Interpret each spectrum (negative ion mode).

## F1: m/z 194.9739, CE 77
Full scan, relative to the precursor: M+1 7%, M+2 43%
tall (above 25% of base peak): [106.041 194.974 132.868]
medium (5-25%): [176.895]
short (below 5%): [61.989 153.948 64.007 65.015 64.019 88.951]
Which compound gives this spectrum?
Reads as inorganic or metal-containing ion. A better scan would help confirm this. Retention 3.3 min.

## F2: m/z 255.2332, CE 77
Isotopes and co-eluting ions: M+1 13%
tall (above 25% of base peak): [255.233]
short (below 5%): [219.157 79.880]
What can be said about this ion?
Ion formula C16H31O2-; adduct and structure open. A better scan would help confirm this. Retention 3.4 min.

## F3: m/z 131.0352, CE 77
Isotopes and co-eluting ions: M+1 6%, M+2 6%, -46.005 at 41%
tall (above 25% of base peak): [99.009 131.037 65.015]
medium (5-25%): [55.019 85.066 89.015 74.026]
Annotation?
Ion formula C5H7O4-; adduct and structure open. A better scan would help confirm this. Retention 3.4 min.
Peak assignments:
- 55.019 = C3H3O- (loss of C2H4O3)
- 99.009 = C4H3O3- (loss of CH4O)

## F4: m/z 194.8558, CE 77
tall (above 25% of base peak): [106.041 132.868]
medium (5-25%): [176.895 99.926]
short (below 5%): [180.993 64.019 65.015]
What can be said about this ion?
Reads as inorganic or metal-containing ion. A better scan would help confirm this. The spectrum may be mixed. Retention 3.4 min.

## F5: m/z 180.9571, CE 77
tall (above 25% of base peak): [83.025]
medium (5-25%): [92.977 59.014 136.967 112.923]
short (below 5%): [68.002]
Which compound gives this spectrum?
Candidate ion formulas, none certain: C3H3ClN2O3P- (score 0.08, explains 73%). The spectrum may be mixed. Retention 3.5 min.

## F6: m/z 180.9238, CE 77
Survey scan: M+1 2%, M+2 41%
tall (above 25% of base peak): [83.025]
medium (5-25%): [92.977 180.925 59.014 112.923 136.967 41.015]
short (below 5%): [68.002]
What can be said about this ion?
Unassigned. Retention 3.4 min.

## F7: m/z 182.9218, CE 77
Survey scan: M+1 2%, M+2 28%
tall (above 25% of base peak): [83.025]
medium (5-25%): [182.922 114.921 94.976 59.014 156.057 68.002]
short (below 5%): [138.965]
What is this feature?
Not annotated. Retention 3.4 min.

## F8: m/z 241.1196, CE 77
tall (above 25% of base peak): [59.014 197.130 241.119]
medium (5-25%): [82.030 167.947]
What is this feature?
Likely formula C11H18N2O4 ([M-H]-, ion C11H17N2O4-). The spectrum may be mixed. Retention 3.3 min.
Peak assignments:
- 59.014 = C2H3O2-
- 82.030 = C4H4NO-
- 197.130 = C10H17N2O2- (loss of CO2)
- 241.119 = precursor
Chance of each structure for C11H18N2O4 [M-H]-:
- Pyroglutamylleucine, CC(C)CC(NC(=O)C1CCC(=O)N1)C(=O)O 0.28
- PyroglutamylIsoleucine, CCC(C)C(NC(=O)C1CCC(=O)N1)C(=O)O 0.05
- O=C(O)CC1CCCN1C(=O)N1CCC(O)C1 0.03
- not listed 0.64

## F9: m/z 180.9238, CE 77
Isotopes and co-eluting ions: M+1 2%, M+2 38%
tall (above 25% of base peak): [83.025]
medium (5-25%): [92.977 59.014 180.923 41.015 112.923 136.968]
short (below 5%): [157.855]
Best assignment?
No annotation. Retention 3.3 min.

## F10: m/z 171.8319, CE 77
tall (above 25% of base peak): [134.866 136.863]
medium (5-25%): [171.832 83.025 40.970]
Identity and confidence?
Reads as inorganic or metal-containing ion. A better scan would help confirm this. Retention 3.3 min.

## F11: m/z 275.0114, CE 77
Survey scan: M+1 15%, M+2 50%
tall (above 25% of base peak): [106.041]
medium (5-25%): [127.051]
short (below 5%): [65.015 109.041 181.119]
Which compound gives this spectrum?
Candidate ion formulas, none certain: C9H9Cl2N4O2- (score 0.16, explains 91%). Retention 3.4 min.

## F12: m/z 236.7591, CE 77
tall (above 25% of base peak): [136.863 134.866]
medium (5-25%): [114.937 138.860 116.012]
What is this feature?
Reads as inorganic or metal-containing ion. Retention 3.4 min.

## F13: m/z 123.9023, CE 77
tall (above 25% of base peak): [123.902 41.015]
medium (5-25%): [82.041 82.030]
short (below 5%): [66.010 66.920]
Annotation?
No annotation. Retention 3.4 min.

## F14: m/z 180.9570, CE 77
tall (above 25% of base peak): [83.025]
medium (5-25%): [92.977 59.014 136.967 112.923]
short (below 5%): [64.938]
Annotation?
Unassigned. The spectrum may be mixed. Retention 3.3 min.

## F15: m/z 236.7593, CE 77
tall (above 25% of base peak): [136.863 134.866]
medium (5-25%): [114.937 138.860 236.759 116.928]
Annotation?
Reads as inorganic or metal-containing ion. Retention 3.3 min.

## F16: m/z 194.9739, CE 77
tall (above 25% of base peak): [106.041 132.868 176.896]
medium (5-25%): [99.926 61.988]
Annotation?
Reads as inorganic or metal-containing ion. A better scan would help confirm this. The spectrum may be mixed. Retention 3.4 min.

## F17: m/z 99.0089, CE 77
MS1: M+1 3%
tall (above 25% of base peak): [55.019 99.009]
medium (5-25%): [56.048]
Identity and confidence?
Likely formula C4H4O3 ([M-H]-, ion C4H3O3-). A better scan would help confirm this. Retention 3.4 min.
Peak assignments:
- 55.019 = C3H3O- (loss of CO2)
- 99.009 = precursor
Chance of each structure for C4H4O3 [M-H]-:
- Succinic anhydride, O=C1CCC(=O)O1 0.29
- 4-oxobut-3-enoic acid, O=C=CCC(=O)O 0.04
- 3-methyloxirene-2-carboxylic acid, CC1=C(C(=O)O)O1 0.04
- 2H-oxete-3-carboxylic acid, O=C(O)C1=COC1 0.03
- not listed 0.60

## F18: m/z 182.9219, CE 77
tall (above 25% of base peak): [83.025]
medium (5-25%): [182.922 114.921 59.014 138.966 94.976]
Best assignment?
Unassigned. Retention 3.4 min.

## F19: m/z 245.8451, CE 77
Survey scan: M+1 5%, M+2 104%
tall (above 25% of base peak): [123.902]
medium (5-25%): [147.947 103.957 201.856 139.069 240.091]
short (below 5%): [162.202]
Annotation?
Reads as inorganic or metal-containing ion. Retention 3.4 min.

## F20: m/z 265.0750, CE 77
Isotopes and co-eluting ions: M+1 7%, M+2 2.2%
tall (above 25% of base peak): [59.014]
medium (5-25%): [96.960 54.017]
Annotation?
Tentative composition C10H17O6S-. Retention 3.4 min.
Peak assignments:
- 59.014 = C2H3O2-
- 96.960 = HO4S-

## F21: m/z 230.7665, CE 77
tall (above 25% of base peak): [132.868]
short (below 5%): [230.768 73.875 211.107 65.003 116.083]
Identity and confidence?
Reads as inorganic or metal-containing ion. Retention 3.4 min.

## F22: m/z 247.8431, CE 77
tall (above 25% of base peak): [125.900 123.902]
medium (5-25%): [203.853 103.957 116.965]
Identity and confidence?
Reads as inorganic or metal-containing ion. Retention 3.4 min.

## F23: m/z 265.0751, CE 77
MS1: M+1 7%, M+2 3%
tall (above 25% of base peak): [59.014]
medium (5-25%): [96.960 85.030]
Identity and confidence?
Likely formula C10H18O6S ([M-H]-, ion C10H17O6S-). A better scan would help confirm this. Retention 3.4 min.
Peak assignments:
- 59.014 = C2H3O2-
- 85.030 = C4H5O2-
- 96.960 = HO4S-

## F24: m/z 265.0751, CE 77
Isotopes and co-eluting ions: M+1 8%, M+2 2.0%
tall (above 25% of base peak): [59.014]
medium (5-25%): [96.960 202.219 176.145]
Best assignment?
Likely formula C10H18O6S ([M-H]-, ion C10H17O6S-). A better scan would help confirm this. Retention 3.3 min.
Peak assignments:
- 59.014 = C2H3O2-
- 96.960 = HO4S-

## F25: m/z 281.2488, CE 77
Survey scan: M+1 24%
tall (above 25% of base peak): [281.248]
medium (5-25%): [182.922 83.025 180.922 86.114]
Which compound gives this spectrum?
Ion formula C18H33O2-; adduct and structure open. Retention 3.4 min.

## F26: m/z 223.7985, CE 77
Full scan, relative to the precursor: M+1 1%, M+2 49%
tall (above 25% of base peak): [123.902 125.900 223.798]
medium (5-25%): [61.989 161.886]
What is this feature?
Reads as inorganic or metal-containing ion. Retention 3.4 min.

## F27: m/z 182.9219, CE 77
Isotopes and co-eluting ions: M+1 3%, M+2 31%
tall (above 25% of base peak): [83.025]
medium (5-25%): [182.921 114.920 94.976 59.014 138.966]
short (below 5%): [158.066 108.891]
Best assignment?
Unassigned. Retention 3.3 min.

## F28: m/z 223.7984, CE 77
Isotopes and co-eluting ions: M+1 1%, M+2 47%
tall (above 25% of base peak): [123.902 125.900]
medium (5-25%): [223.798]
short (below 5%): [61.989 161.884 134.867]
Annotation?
Reads as inorganic or metal-containing ion. Retention 3.4 min.

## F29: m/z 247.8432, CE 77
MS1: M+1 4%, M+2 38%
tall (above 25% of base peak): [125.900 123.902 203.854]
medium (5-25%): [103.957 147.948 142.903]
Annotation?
Reads as inorganic or metal-containing ion. Retention 3.4 min.

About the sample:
MS platform: Thermo Orbitrap Exploris 240
Preparation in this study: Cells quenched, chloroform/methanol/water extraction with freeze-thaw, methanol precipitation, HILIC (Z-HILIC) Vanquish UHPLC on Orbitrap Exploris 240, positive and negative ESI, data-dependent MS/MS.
Run type: pooled QC
This injection: material: Bacterial cells
Dataset: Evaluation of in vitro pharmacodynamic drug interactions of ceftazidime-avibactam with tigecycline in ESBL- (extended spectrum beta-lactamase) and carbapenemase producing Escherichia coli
